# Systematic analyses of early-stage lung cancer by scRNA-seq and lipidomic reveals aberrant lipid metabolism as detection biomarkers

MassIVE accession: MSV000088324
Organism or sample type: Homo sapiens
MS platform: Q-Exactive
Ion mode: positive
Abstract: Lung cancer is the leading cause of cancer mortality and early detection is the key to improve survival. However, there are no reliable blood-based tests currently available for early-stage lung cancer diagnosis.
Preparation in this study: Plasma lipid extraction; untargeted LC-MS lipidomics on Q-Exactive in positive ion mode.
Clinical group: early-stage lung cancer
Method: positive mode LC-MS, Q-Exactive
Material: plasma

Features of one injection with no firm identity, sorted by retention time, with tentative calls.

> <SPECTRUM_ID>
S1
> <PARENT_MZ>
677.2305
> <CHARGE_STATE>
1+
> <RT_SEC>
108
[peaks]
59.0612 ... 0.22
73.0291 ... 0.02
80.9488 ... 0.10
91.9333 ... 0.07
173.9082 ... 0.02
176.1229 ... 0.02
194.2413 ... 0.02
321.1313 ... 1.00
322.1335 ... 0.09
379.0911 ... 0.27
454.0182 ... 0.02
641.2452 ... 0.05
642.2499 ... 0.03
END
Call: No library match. Ranked ion formulas (unconfirmed): C33H38N2NaO12+ (68% of fragment height). Small ions: 59.0612 C2H7N2+.

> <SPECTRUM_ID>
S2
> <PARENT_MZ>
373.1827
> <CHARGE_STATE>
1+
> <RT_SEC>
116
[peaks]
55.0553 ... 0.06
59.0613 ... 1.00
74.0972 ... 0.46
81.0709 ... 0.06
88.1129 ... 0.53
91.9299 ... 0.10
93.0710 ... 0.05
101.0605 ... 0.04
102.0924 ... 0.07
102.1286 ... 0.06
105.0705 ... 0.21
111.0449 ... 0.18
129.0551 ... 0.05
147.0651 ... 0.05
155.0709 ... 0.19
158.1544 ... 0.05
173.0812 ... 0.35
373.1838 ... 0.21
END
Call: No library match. Formula: undetermined. Small ions: 105.0705 C8H9+, 102.1286 C6H16N+, 102.0924 C5H12NO+, 88.1129 C5H14N+, 81.0709 C6H9+, 74.0972 C4H12N+, 59.0613 C2H7N2+, 55.0553 C4H7+.

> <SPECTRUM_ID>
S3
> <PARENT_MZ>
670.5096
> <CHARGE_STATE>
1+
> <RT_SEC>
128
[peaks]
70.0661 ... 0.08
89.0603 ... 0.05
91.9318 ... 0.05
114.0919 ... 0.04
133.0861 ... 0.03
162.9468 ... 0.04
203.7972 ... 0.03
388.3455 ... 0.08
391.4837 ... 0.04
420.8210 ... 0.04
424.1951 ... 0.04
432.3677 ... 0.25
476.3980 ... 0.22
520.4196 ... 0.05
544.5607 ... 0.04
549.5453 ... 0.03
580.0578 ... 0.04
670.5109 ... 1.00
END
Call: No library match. Ranked ion formulas (unconfirmed): C34H72NO11+ (58% of fragment height). Small ions: 89.0603 C4H9O2+, 70.0661 C4H8N+.
